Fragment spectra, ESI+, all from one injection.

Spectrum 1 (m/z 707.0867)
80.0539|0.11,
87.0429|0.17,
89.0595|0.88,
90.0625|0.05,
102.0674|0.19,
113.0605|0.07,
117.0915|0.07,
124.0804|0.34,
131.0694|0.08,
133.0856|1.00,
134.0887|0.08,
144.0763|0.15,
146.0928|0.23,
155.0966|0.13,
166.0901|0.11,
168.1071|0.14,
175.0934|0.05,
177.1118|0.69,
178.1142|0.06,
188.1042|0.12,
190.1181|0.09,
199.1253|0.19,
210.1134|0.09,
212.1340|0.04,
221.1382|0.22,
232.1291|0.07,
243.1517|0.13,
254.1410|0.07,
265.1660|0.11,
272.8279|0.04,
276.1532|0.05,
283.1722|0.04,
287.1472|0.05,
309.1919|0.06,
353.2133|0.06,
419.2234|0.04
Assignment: By mass alone: 117.0915 C6H13O2+, 89.0595 C4H9O2+, 87.0429 C4H7O2+. Commonly read as 89.0595 (polyethylene glycol unit), though other structures fit. It comes off at 275 s.

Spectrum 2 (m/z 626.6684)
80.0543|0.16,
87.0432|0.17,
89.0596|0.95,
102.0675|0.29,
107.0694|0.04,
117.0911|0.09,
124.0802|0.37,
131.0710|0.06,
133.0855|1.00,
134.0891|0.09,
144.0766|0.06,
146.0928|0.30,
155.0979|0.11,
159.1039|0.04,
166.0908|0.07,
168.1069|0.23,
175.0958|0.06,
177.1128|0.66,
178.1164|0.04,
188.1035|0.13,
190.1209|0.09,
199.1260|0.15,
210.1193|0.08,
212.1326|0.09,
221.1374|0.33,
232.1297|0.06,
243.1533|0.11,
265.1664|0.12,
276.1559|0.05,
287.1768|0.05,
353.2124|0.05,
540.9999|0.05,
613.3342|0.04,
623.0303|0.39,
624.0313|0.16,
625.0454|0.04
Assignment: By mass alone: 117.0911 C6H13O2+, 89.0596 C4H9O2+, 87.0432 C4H7O2+. Commonly read as 89.0596 (polyethylene glycol unit), though other structures fit. It comes off at 277 s.

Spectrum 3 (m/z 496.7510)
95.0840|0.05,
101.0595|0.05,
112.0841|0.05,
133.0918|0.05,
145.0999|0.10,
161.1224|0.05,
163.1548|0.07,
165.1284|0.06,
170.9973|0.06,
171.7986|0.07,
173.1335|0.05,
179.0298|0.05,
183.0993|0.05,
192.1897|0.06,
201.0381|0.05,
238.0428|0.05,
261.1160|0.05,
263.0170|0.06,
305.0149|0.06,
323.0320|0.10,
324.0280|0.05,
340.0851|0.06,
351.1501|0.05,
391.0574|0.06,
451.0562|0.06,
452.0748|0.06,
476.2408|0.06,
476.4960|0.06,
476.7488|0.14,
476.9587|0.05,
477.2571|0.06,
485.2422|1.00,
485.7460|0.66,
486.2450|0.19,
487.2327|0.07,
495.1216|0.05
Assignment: By mass alone: 163.1548 C6H19N4O+, 145.0999 C11H13+. It comes off at 295 s.

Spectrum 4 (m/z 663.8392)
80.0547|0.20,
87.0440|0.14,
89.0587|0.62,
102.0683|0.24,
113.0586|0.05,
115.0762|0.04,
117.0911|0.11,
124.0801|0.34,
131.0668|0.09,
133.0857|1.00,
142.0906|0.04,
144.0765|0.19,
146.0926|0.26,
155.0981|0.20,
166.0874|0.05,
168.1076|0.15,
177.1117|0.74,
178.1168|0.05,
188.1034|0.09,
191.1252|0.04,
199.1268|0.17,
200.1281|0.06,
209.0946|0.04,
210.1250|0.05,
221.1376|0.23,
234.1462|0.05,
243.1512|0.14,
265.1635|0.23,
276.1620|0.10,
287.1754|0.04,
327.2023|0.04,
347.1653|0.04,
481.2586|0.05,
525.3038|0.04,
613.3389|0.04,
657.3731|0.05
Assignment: By mass alone: 117.0911 C6H13O2+, 89.0587 C4H9O2+, 87.0440 C4H7O2+. Commonly read as 89.0587 (polyethylene glycol unit), though other structures fit. It comes off at 279 s.

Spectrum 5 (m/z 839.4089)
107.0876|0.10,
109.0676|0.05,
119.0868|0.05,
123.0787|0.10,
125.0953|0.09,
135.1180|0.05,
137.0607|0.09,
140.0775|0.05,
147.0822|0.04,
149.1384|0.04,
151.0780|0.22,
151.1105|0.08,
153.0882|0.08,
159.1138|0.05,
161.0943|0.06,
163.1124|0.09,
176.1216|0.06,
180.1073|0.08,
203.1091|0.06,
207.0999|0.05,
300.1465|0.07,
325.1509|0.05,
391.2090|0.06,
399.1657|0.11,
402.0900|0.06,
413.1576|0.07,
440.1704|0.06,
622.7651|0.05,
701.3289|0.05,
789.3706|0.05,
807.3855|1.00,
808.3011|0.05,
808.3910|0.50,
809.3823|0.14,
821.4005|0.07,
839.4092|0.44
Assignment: Best ion formula, uncertain: C43H59N4O13+. It comes off at 301 s.

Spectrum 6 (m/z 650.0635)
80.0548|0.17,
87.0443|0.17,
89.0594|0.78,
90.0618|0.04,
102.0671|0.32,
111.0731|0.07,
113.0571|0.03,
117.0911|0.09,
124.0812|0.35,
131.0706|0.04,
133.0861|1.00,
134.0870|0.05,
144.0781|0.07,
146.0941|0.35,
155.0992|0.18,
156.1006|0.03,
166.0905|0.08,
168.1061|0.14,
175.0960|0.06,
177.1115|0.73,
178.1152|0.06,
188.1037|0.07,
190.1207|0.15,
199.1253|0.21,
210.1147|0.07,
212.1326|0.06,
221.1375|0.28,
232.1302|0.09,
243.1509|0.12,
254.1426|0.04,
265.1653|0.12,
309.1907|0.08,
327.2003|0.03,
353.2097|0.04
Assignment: By mass alone: 117.0911 C6H13O2+, 89.0594 C4H9O2+, 87.0443 C4H7O2+. Commonly read as 89.0594 (polyethylene glycol unit), though other structures fit. It comes off at 275 s.

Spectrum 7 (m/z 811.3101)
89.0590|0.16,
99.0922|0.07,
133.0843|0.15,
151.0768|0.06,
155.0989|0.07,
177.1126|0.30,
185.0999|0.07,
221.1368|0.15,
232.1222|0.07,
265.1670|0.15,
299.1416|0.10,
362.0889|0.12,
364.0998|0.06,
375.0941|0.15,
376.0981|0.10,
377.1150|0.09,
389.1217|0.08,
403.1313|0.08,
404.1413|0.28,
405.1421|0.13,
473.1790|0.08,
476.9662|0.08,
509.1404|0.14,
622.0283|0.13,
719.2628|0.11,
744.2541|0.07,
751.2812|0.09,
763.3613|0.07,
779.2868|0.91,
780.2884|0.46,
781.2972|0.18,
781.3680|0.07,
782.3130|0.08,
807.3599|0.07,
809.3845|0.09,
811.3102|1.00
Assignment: Precursor loses CH2O to 781.2972. By mass alone: 99.0922 C5H11N2+, 89.0590 C4H9O2+. Commonly read as 89.0590 (polyethylene glycol unit), though other structures fit. It comes off at 285 s.

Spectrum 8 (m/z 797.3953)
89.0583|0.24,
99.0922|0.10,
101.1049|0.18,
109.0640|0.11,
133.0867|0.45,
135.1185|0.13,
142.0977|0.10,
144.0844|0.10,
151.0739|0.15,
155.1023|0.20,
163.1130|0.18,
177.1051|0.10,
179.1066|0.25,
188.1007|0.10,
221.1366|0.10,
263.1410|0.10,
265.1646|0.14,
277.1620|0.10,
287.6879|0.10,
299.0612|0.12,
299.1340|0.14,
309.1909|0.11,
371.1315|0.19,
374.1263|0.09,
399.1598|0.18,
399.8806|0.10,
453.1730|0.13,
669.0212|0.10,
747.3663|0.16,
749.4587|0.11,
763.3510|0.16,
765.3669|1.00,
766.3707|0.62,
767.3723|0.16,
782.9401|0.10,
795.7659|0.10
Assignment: Precursor loses CH4O to 765.3669. By mass alone: 99.0922 C5H11N2+. It comes off at 280 s.

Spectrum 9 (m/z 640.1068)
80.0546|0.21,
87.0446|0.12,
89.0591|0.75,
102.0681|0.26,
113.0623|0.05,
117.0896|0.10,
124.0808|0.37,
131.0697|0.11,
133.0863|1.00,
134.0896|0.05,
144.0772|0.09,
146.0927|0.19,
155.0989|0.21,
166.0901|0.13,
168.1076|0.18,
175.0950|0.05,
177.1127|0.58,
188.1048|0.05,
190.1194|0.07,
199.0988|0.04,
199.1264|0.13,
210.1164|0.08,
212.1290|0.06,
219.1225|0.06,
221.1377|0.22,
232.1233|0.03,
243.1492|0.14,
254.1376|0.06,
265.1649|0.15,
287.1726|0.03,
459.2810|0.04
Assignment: By mass alone: 89.0591 C4H9O2+, 87.0446 C4H7O2+. Commonly read as 89.0591 (polyethylene glycol unit), though other structures fit. It comes off at 278 s.

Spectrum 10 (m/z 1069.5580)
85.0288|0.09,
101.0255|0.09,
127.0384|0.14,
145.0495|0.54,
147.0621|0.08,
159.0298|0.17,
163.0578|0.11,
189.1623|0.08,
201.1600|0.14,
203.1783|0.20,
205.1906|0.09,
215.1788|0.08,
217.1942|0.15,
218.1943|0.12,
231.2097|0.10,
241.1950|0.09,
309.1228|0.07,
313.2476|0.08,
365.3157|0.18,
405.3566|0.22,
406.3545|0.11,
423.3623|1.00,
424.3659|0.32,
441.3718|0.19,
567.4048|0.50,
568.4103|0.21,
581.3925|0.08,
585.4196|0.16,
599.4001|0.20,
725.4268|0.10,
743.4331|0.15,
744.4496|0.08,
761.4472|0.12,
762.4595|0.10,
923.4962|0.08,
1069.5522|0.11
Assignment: [M+H]+ of C54H84O21; a weak lead is Soyasaponin bg, CC1=C(O)C(=O)CC(OC2CC(C)(C)CC3C4=CCC5C6(C)CCC(OC7OC(C(=O)O)C(O)C(O)C7OC7OC(CO)C(O)C(O)C7OC7OC(C)C(O)C(O)C7O)C(C)(CO)C6CCC5(C)C4(C)CCC23C)O1 or something close to it. (p = 0.68). It comes off at 306 s.
Possible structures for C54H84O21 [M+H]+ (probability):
Soyasaponin bg, CC1=C(O)C(=O)CC(OC2CC(C)(C)CC3C4=CCC5C6(C)CCC(OC7OC(C(=O)O)C(O)C(O)C7OC7OC(CO)C(O)C(O)C7OC7OC(C)C(O)C(O)C7O)C(C)(CO)C6CCC5(C)C4(C)CCC23C)O1, p=68%
none of these, p=32%
Peak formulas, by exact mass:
m/z 85.0288 C4H5O2+
m/z 127.0384 C6H7O3+
m/z 145.0495 C6H9O4+
m/z 189.1623 C14H21+
m/z 203.1783 C15H23+
m/z 215.1788 C16H23+
m/z 217.1942 C16H25+
m/z 231.2097 C17H27+
m/z 241.1950 C18H25+
m/z 405.3566 C23H49O5+
m/z 423.3623 C30H47O+
m/z 441.3718 C30H49O2+
m/z 599.4001 C29H59O12+
m/z 743.4331 C42H63O11+
m/z 923.4962 C48H75O17+
m/z 1069.5522 precursor

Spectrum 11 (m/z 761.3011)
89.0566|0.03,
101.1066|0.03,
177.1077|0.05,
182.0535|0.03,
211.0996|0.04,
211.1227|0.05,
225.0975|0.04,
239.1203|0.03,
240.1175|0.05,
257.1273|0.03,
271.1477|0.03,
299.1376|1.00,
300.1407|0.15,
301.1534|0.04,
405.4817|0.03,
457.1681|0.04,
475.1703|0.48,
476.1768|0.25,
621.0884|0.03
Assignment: [M+H]+ of C39H44N4O12; a weak lead is Bilirubin glucuronide, C=CC1=C(C)C(=Cc2[nH]c(Cc3[nH]c(C=C4NC(=O)C(C)=C4C=C)c(C)c3CCC(=O)O)c(CCC(=O)OC3OC(C(=O)O)C(O)C(O)C3O)c2C)NC1=O or something close to it. (p = 0.52). It comes off at 298 s.
Possible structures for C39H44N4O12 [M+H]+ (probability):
Bilirubin glucuronide, C=CC1=C(C)C(=Cc2[nH]c(Cc3[nH]c(C=C4NC(=O)C(C)=C4C=C)c(C)c3CCC(=O)O)c(CCC(=O)OC3OC(C(=O)O)C(O)C(O)C3O)c2C)NC1=O, p=23%
mono(glucosyluronic acid)bilirubin, C=CC1=C(C)C(=Cc2[nH]c(Cc3[nH]c(C=C4NC(=O)C(C)=C4C=C)c(C)c3CCC(=O)OC3OC(C(=O)O)C(O)C(O)C3O)c(CCC(=O)O)c2C)NC1=O, p=21%
C=CC1=C(C)C(=Cc2[nH]c(Cc3[nH]c(C=C4NC(=O)C(C)=C4C=C)c(C)c3CCC(=O)O)c(CCC(=O)OC3C(O)C(O)OC(C(=O)O)C3O)c2C)NC1=O, p=3%
C=CC1=C(C)C(=Cc2[nH]c(Cc3[nH]c(C=C4NC(=O)C(C)=C4C=C)c(C)c3CCC(=O)O)c(CCC(=O)OC3C(O)OC(C(=O)O)C(O)C3O)c2C)NC1=O, p=3%
none of these, p=50%
Peak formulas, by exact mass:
m/z 211.1227 C14H15N2+
m/z 240.1175 C7H18N3O6+
m/z 299.1376 C17H19N2O3+
m/z 475.1703 C23H27N2O9+
m/z 476.1768 C20H30NO12+

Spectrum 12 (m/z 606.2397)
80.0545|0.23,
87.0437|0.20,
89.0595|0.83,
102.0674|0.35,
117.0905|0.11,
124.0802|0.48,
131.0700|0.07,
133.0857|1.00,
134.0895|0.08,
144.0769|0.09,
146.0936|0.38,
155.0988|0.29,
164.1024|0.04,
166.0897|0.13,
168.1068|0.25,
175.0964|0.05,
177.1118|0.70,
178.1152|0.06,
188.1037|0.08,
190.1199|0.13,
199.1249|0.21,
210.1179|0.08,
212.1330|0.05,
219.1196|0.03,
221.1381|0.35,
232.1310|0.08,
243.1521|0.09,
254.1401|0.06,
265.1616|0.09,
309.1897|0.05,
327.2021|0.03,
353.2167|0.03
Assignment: By mass alone: 89.0595 C4H9O2+, 87.0437 C4H7O2+. Commonly read as 89.0595 (polyethylene glycol unit), though other structures fit. It comes off at 276 s.

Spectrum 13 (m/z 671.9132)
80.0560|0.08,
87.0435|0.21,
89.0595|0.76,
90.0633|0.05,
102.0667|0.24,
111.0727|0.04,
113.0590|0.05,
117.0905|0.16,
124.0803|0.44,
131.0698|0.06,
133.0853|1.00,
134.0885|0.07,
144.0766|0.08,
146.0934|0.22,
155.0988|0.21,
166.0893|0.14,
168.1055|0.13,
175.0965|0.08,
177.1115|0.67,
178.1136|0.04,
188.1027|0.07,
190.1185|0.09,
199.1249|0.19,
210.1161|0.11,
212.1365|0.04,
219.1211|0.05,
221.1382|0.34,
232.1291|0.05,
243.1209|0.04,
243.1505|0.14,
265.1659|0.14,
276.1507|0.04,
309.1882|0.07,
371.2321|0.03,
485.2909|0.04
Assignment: By mass alone: 89.0595 C4H9O2+, 87.0435 C4H7O2+. Commonly read as 89.0595 (polyethylene glycol unit), though other structures fit. It comes off at 276 s.

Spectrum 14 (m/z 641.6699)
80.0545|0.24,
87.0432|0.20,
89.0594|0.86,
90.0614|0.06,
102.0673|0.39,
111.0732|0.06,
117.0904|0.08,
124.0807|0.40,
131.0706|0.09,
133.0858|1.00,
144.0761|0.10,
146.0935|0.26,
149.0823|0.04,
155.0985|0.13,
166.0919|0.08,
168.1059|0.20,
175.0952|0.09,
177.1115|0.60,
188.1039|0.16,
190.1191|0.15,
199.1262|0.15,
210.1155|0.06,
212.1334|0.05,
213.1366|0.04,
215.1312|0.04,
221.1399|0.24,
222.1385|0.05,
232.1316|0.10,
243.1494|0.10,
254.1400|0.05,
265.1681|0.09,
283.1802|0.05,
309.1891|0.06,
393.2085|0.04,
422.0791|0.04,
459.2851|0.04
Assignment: By mass alone: 144.0761 C5H10N3O2+, 131.0706 C6H11O3+, 89.0594 C4H9O2+, 87.0432 C4H7O2+. Commonly read as 89.0594 (polyethylene glycol unit), though other structures fit. It comes off at 278 s.

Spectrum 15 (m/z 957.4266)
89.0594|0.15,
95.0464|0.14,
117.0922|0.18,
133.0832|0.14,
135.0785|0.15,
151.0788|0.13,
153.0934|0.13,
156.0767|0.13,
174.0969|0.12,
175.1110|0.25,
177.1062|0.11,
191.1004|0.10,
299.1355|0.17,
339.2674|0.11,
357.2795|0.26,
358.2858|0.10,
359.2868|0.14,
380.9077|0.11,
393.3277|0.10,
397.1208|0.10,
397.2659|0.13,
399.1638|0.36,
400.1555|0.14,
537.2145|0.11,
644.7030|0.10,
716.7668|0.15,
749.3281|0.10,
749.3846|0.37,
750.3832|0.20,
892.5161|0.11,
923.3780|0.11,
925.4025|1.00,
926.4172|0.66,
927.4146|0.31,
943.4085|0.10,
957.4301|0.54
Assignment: Precursor loses CH2O to 927.4146, CH4O to 925.4025. By mass alone: 89.0594 C4H9O2+. It comes off at 277 s.

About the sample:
Species: Homo sapiens
Mass spectrometer: maXis
Study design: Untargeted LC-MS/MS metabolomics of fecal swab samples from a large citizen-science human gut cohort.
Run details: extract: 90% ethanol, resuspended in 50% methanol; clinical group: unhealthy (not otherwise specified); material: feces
Project: AmericanGut3K dataset
Tags: Fecal
Repository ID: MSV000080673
